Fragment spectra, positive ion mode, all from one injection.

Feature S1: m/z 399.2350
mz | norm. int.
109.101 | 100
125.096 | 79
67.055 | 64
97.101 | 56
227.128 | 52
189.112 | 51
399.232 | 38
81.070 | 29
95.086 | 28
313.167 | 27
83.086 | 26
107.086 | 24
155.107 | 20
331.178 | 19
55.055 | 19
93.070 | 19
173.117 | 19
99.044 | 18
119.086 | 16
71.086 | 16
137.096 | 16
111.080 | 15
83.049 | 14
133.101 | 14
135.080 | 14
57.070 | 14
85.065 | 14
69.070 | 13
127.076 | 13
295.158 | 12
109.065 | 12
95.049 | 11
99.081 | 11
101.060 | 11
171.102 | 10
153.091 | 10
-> Tentative composition C21H35O7+. This scan alone may not settle the call. tR 4.5 min.
Annotated peaks: 227.128 C12H19O4+; 189.112 C9H17O4+; 173.117 C9H17O3+; 171.102 C9H15O3+; 155.107 C9H15O2+; 153.091 C9H13O2+; 137.096 C9H13O+; 135.080 C9H11O+; 133.101 C10H13+; 127.076 C7H11O2+; 119.086 C9H11+; 111.080 C7H11O+; 109.101 C8H13+; 109.065 C7H9O+; 107.086 C8H11+; 101.060 C5H9O2+; 99.081 C6H11O+; 99.044 C5H7O2+; 97.101 C7H13+; 95.086 C7H11+; 95.049 C6H7O+; 93.070 C7H9+; 85.065 C5H9O+; 83.086 C6H11+; 83.049 C5H7O+; 81.070 C6H9+; 71.086 C5H11+; 69.070 C5H9+; 67.055 C5H7+; 57.070 C4H9+; 55.055 C4H7+

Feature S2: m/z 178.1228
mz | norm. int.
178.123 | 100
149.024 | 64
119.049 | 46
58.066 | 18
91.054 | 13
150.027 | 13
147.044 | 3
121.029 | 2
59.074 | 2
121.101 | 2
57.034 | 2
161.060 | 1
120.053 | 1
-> C11H16NO+; most likely C11H16NO as [M]+. No structure assigned. tR 4.5 min.
Annotated peaks: 178.123 precursor; 119.049 C8H7O+ loss of C3H9N; 91.054 C7H7+ loss of C4H9NO; 58.066 C3H8N+
Ranked candidates for C11H16NO [M]+: (2-formylphenyl)methyl-trimethylazanium, C[N+](C)(C)Cc1ccccc1C=O 30%; (3-formylphenyl)methyl-trimethylazanium, C[N+](C)(C)Cc1cccc(C=O)c1 25%; trimethyl(phenacyl)azanium, C[N+](C)(C)CC(=O)c1ccccc1 9%; not listed 36%

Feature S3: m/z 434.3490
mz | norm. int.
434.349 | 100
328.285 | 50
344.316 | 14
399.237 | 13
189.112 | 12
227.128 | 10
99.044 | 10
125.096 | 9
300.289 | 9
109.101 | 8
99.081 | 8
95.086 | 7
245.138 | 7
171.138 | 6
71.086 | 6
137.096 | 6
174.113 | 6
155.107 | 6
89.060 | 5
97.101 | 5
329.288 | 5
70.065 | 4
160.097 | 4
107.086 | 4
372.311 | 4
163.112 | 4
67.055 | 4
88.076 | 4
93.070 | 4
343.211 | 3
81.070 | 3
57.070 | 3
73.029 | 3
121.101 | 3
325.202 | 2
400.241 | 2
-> By mass alone: 109.101 C8H13+, 107.086 C8H11+, 97.101 C7H13+, 95.086 C7H11+, 93.070 C7H9+, 89.060 C4H9O2+, 88.076 C4H10NO+, 81.070 C6H9+, 73.029 C3H5O2+, 71.086 C5H11+, 70.065 C4H8N+, 67.055 C5H7+, 57.070 C4H9+. Formula candidates: C23H48NO6+ (86% of fragment height). tR 4.6 min.

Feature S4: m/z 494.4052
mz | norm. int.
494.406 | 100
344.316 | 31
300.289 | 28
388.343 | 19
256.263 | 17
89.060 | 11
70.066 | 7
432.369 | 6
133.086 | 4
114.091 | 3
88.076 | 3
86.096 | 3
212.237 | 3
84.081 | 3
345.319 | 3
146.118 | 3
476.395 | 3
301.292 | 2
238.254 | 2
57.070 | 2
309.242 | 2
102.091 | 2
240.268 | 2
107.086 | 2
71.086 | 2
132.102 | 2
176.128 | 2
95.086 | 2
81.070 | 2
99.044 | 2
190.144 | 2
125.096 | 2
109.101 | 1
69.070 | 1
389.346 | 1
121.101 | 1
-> C26H56NO7+; most likely C26H55NO7 as [M+H]+. No structure assigned. This scan alone may not settle the call. tR 4.6 min.
Annotated peaks: 494.406 precursor; 476.395 C26H54NO6+ loss of H2O; 432.369 C24H50NO5+ loss of C2H6O2; 388.343 C22H46NO4+; 344.316 C20H42NO3+; 300.289 C18H38NO2+; 256.263 C16H34NO+; 240.268 C16H34N+; 238.254 C16H32N+; 212.237 C14H30N+; 190.144 C9H20NO3+; 176.128 C8H18NO3+; 146.118 C7H16NO2+; 132.102 C6H14NO2+; 114.091 C6H12NO+; 109.101 C8H13+; 107.086 C8H11+; 102.091 C5H12NO+; 99.044 C5H7O2+; 95.086 C7H11+; 88.076 C4H10NO+; 86.096 C5H12N+; 84.081 C5H10N+; 81.070 C6H9+; 71.086 C5H11+; 70.066 C4H8N+; 69.070 C5H9+; 57.070 C4H9+

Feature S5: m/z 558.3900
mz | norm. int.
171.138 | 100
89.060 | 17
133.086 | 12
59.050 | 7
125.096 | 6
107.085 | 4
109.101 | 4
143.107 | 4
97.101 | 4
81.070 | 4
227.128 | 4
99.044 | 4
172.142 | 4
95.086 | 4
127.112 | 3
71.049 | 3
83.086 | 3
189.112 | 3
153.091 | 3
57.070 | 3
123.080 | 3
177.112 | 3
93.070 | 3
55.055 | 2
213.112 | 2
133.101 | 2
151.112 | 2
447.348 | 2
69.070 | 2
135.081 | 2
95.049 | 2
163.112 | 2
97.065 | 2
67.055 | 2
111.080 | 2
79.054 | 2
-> By mass alone: 89.060 C4H9O2+, 59.050 C3H7O+. Commonly read as 89.060 (polyethylene glycol unit), though other structures fit. Formula candidates: C30H57NO6P+ (96% of fragment height). tR 4.6 min.

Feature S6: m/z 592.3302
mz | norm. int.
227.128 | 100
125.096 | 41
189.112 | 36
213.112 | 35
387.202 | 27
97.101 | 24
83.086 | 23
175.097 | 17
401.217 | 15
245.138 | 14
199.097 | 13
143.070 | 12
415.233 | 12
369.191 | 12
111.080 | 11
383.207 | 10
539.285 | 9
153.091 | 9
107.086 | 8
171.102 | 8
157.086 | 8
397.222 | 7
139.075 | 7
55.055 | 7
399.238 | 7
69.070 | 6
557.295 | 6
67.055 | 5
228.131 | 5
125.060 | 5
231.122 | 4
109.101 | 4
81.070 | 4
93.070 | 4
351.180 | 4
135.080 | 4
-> Tentative composition C28H50NO12+. tR 4.6 min.
Annotated peaks: 557.295 C28H45O11+ loss of H2O + NH3; 539.285 C28H43O10+ loss of 2 H2O + NH3; 415.233 C21H35O8+; 401.217 C20H33O8+; 399.238 C21H35O7+; 397.222 C21H33O7+; 387.202 C19H31O8+; 383.207 C20H31O7+; 369.191 C19H29O7+; 245.138 C12H21O5+; 231.122 C11H19O5+; 227.128 C12H19O4+; 213.112 C11H17O4+; 199.097 C10H15O4+; 189.112 C9H17O4+; 175.097 C8H15O4+; 171.102 C9H15O3+; 157.086 C8H13O3+; 153.091 C9H13O2+; 143.070 C7H11O3+; 139.075 C8H11O2+; 125.060 C7H9O2+; 111.080 C7H11O+; 109.101 C8H13+; 107.086 C8H11+; 97.101 C7H13+; 93.070 C7H9+; 83.086 C6H11+; 81.070 C6H9+; 69.070 C5H9+; 67.055 C5H7+; 55.055 C4H7+

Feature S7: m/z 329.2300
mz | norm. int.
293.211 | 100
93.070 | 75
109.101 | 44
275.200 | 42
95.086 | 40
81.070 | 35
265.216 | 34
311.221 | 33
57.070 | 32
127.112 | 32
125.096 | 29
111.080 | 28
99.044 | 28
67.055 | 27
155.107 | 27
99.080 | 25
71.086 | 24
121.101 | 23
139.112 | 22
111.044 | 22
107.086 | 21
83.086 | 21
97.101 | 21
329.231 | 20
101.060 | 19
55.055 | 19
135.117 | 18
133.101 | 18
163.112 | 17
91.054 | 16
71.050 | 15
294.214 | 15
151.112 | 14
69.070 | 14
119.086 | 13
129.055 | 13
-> C18H33O5+; most likely C18H32O5 as [M+H]+. No structure assigned. tR 4.6 min.
Annotated peaks: 329.231 precursor; 311.221 C18H31O4+ loss of H2O; 293.211 C18H29O3+ loss of 2 H2O; 275.200 C18H27O2+ loss of 3 H2O; 265.216 C17H29O2+ loss of CH2O2 + H2O; 163.112 C11H15O+; 155.107 C9H15O2+; 151.112 C10H15O+; 139.112 C9H15O+; 135.117 C10H15+; 133.101 C10H13+; 129.055 C6H9O3+; 127.112 C8H15O+; 119.086 C9H11+; 111.080 C7H11O+; 111.044 C6H7O2+; 109.101 C8H13+; 107.086 C8H11+; 101.060 C5H9O2+; 99.080 C6H11O+; 99.044 C5H7O2+; 97.101 C7H13+; 95.086 C7H11+; 93.070 C7H9+; 91.054 C7H7+; 83.086 C6H11+; 81.070 C6H9+; 71.086 C5H11+; 71.050 C4H7O+; 69.070 C5H9+; 67.055 C5H7+; 57.070 C4H9+; 55.055 C4H7+

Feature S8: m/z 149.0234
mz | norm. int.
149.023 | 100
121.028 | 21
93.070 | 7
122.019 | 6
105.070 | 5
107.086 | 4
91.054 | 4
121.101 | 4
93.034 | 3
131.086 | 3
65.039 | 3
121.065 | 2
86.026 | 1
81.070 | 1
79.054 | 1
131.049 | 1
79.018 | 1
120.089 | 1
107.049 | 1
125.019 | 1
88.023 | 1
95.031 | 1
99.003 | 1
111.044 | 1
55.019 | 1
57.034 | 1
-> Composition C8H5O3+; not identified further. tR 4.5 min.

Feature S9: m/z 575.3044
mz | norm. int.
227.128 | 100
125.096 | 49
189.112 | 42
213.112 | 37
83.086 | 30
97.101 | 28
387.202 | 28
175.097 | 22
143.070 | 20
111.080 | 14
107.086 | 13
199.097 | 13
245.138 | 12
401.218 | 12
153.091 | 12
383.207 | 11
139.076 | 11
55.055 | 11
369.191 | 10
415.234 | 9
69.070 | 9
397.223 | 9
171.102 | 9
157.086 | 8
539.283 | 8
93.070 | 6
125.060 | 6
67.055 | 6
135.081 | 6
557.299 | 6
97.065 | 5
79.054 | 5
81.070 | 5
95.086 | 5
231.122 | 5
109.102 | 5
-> Tentative composition C28H47O12+. tR 4.6 min.
Annotated peaks: 557.299 C28H45O11+ loss of H2O; 539.283 C28H43O10+ loss of 2 H2O; 415.234 C21H35O8+; 401.218 C20H33O8+; 397.223 C21H33O7+; 387.202 C19H31O8+; 383.207 C20H31O7+; 369.191 C19H29O7+; 245.138 C12H21O5+; 231.122 C11H19O5+; 227.128 C12H19O4+; 213.112 C11H17O4+; 199.097 C10H15O4+; 189.112 C9H17O4+; 175.097 C8H15O4+; 171.102 C9H15O3+; 157.086 C8H13O3+; 153.091 C9H13O2+; 143.070 C7H11O3+; 139.076 C8H11O2+; 135.081 C9H11O+; 125.060 C7H9O2+; 111.080 C7H11O+; 109.102 C8H13+; 107.086 C8H11+; 97.101 C7H13+; 97.065 C6H9O+; 95.086 C7H11+; 93.070 C7H9+; 83.086 C6H11+; 81.070 C6H9+; 79.054 C6H7+; 69.070 C5H9+; 67.055 C5H7+; 55.055 C4H7+

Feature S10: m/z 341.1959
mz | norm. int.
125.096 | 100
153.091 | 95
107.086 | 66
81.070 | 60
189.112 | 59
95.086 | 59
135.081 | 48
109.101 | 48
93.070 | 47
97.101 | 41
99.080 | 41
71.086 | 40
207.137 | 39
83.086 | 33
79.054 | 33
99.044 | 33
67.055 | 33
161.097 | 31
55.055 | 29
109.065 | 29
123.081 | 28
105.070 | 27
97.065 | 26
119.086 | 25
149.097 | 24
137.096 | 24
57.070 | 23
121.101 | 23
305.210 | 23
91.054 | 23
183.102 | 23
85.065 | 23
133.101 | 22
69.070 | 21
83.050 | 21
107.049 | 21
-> Tentative composition C18H29O6+. This scan alone may not settle the call. tR 4.6 min.
Annotated peaks: 207.137 C13H19O2+; 189.112 C9H17O4+; 183.102 C10H15O3+; 161.097 C11H13O+; 153.091 C9H13O2+; 149.097 C10H13O+; 137.096 C9H13O+; 135.081 C9H11O+; 133.101 C10H13+; 123.081 C8H11O+; 119.086 C9H11+; 109.101 C8H13+; 109.065 C7H9O+; 107.086 C8H11+; 107.049 C7H7O+; 105.070 C8H9+; 99.080 C6H11O+; 99.044 C5H7O2+; 97.101 C7H13+; 97.065 C6H9O+; 95.086 C7H11+; 93.070 C7H9+; 91.054 C7H7+; 85.065 C5H9O+; 83.086 C6H11+; 83.050 C5H7O+; 81.070 C6H9+; 79.054 C6H7+; 71.086 C5H11+; 69.070 C5H9+; 67.055 C5H7+; 57.070 C4H9+; 55.055 C4H7+

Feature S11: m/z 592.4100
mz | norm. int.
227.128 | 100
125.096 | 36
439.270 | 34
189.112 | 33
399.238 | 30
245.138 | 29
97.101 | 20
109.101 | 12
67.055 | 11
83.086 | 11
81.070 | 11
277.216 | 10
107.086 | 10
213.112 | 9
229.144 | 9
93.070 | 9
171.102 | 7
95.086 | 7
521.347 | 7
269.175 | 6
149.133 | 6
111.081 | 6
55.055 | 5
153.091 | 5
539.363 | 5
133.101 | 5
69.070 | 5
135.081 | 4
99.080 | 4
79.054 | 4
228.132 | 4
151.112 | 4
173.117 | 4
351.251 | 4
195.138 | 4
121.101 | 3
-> By mass alone: 149.133 C11H17+, 109.101 C8H13+, 107.086 C8H11+, 97.101 C7H13+, 95.086 C7H11+, 93.070 C7H9+, 83.086 C6H11+, 81.070 C6H9+, 67.055 C5H7+, 55.055 C4H7+. tR 4.5 min.

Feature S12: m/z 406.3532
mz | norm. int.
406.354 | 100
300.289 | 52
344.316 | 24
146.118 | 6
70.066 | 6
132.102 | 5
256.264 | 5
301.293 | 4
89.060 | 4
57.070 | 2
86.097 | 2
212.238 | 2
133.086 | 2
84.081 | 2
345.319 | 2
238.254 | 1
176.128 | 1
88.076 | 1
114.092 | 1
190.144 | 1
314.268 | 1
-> Tentatively CCCCCCCCCCCCN(CCOCCO)CCOCCOCCO or a related isomer (C22H47NO5, [M+H]+). Class: Organonitrogen compounds. tR 4.5 min.
Annotated peaks: 406.354 precursor; 344.316 C20H42NO3+ loss of C2H6O2; 300.289 C18H38NO2+; 256.264 C16H34NO+; 212.238 C14H30N+; 146.118 C7H16NO2+; 132.102 C6H14NO2+; 86.097 C5H12N+; 70.066 C4H8N+; 57.070 C4H9+
Ranked candidates for C22H47NO5 [M+H]+: CCCCCCCCCCCCN(CCOCCO)CCOCCOCCO 69%; CCCCCCCCCCCCN(CCO)CCOCCOCCOCCO 3%; not listed 28%

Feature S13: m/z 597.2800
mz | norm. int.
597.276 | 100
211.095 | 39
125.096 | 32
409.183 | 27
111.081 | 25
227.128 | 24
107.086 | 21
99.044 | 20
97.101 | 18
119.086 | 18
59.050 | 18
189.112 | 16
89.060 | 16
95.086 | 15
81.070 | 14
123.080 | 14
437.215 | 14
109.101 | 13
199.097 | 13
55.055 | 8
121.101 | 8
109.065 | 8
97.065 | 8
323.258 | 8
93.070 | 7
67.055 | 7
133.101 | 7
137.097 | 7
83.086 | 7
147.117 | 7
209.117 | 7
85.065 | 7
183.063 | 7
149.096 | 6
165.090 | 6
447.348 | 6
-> By mass alone: 147.117 C11H15+, 137.097 C9H13O+, 133.101 C10H13+, 119.086 C9H11+, 109.101 C8H13+, 107.086 C8H11+, 97.101 C7H13+, 95.086 C7H11+, 93.070 C7H9+, 89.060 C4H9O2+, 83.086 C6H11+, 81.070 C6H9+, 67.055 C5H7+, 59.050 C3H7O+, 55.055 C4H7+. Commonly read as 89.060 (polyethylene glycol unit), though other structures fit. tR 4.6 min.

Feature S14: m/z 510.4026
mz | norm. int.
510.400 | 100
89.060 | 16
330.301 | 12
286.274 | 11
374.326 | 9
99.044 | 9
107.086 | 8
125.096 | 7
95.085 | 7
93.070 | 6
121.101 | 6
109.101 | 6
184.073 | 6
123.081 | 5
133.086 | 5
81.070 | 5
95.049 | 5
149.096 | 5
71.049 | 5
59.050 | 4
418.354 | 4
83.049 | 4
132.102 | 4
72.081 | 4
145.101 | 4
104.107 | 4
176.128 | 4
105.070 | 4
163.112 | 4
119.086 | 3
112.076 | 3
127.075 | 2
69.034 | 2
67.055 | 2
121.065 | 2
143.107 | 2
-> By mass alone: 145.101 C11H13+, 119.086 C9H11+, 109.101 C8H13+, 107.086 C8H11+, 105.070 C8H9+, 104.107 C5H14NO+, 95.085 C7H11+, 93.070 C7H9+, 89.060 C4H9O2+, 81.070 C6H9+, 72.081 C4H10N+, 69.034 C4H5O+, 67.055 C5H7+, 59.050 C3H7O+. Commonly read as 104.107 (choline), 89.060 (polyethylene glycol unit), though other structures fit. tR 4.5 min.

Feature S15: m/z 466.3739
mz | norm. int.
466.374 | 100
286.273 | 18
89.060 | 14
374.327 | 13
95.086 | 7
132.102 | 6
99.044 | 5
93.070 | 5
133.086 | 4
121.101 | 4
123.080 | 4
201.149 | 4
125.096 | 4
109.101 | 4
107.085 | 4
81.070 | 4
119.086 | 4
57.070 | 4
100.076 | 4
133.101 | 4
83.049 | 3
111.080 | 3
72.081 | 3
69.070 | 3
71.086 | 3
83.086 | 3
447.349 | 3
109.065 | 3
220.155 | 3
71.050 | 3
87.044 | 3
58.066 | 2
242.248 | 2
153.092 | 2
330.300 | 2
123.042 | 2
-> C24H52NO7+; most likely C24H52NO7 as [M]+. No structure assigned. This scan alone may not settle the call. tR 4.5 min.
Annotated peaks: 466.374 precursor; 374.327 C21H44NO4+ loss of C3H8O3; 330.300 C19H40NO3+; 286.273 C17H36NO2+; 242.248 C15H32NO+; 220.155 C10H22NO4+; 201.149 C11H21O3+; 153.092 C9H13O2+; 133.101 C10H13+; 132.102 C6H14NO2+; 123.080 C8H11O+; 119.086 C9H11+; 111.080 C7H11O+; 109.101 C8H13+; 109.065 C7H9O+; 107.085 C8H11+; 100.076 C5H10NO+; 99.044 C5H7O2+; 95.086 C7H11+; 93.070 C7H9+; 87.044 C4H7O2+; 83.086 C6H11+; 83.049 C5H7O+; 81.070 C6H9+; 72.081 C4H10N+; 71.086 C5H11+; 71.050 C4H7O+; 69.070 C5H9+; 58.066 C3H8N+; 57.070 C4H9+

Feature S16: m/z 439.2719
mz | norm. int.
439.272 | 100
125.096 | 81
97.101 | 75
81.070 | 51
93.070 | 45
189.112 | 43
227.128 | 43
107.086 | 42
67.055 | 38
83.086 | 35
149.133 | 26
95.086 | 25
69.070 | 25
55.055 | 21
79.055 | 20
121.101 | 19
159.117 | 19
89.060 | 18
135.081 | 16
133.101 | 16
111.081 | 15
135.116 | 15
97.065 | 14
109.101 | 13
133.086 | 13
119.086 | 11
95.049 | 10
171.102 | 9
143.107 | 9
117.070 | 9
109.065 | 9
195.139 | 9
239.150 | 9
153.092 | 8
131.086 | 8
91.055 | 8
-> Tentative composition C24H39O7+. tR 4.5 min.
Annotated peaks: 439.272 precursor; 239.150 C10H23O6+; 227.128 C12H19O4+; 195.139 C12H19O2+; 189.112 C9H17O4+; 171.102 C9H15O3+; 159.117 C12H15+; 153.092 C9H13O2+; 149.133 C11H17+; 143.107 C8H15O2+; 135.116 C10H15+; 135.081 C9H11O+; 133.101 C10H13+; 131.086 C10H11+; 119.086 C9H11+; 117.070 C9H9+; 111.081 C7H11O+; 109.101 C8H13+; 109.065 C7H9O+; 107.086 C8H11+; 97.101 C7H13+; 97.065 C6H9O+; 95.086 C7H11+; 95.049 C6H7O+; 93.070 C7H9+; 91.055 C7H7+; 83.086 C6H11+; 81.070 C6H9+; 79.055 C6H7+; 69.070 C5H9+; 67.055 C5H7+; 55.055 C4H7+

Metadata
Source: Homo sapiens
Acquired on: Q Exactive
Sample metadata: material: oral cavity; clinical group: healthy; method: C18 positive ESI, Q Exactive; extract: ethanol-water (9:1)
Project: Amerindians UrbanizationGradient
MassIVE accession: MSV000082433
